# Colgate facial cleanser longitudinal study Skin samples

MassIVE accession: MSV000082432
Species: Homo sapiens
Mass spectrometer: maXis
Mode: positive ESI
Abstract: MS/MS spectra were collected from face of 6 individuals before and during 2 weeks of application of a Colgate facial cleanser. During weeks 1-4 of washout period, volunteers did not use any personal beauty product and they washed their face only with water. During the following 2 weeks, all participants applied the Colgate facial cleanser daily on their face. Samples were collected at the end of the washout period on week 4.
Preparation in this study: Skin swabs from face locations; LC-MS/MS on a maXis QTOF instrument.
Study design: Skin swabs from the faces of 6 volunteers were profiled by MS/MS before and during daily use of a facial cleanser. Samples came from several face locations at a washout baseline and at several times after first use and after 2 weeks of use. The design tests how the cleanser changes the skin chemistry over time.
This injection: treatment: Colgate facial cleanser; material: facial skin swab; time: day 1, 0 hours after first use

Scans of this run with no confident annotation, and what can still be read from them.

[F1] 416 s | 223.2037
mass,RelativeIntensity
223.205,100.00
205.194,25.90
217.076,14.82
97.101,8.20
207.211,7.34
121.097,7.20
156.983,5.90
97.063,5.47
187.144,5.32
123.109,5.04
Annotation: Tentatively Guaiol(-), CC1CCC(C(C)(C)O)CC2=C1CCC2C (C15H26O, [M+H]+).

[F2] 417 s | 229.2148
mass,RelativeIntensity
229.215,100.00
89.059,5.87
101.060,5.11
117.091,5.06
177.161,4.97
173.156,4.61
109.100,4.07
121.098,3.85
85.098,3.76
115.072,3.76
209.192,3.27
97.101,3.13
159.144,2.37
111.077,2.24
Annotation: Ion formula C14H29O2+; adduct and structure open.

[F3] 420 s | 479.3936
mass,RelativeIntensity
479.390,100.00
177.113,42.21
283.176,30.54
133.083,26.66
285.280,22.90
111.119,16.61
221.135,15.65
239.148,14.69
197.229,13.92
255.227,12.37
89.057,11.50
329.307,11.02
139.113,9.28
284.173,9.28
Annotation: Tentative composition C26H55O7+.

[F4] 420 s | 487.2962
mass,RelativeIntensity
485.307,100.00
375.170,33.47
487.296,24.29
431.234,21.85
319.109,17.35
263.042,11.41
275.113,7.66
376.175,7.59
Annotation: Tentative composition C29H44O4P+. This scan alone may not settle the call.

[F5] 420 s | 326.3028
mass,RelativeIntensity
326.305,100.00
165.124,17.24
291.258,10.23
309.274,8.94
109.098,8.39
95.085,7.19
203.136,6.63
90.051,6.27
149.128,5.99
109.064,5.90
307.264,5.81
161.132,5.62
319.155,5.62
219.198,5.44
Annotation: Ion formula C20H40NO2+; adduct and structure open. This scan alone may not settle the call.

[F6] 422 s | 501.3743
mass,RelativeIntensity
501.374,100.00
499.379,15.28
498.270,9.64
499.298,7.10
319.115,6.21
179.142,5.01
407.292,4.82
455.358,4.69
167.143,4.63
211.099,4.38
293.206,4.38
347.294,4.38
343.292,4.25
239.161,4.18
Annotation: Tentative composition C26H54NaO7+. Another ion of the same compound would help confirm this.

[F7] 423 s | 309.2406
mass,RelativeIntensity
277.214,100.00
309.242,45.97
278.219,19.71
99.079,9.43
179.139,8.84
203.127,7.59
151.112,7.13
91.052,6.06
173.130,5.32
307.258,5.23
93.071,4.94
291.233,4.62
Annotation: Ion C19H33O3+, likely [M+H]+ of C19H32O3; structure open. This scan alone may not settle the call.
Peak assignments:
- m/z 99.079 C6H11O+
- m/z 277.214 C18H29O2+ (CH4O lost)
- m/z 309.242 C19H33O3+ precursor

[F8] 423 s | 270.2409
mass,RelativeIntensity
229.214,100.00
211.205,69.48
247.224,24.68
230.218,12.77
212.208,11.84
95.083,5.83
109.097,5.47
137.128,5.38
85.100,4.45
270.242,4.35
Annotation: Ion formula C16H32NO2+; adduct and structure open. This scan alone may not settle the call.
Peak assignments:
- m/z 85.100 C6H13+
- m/z 211.205 C14H27O+ (C2H5NO lost)
- m/z 229.214 C14H29O2+ (C2H3N lost)
- m/z 270.242 C16H32NO2+ precursor
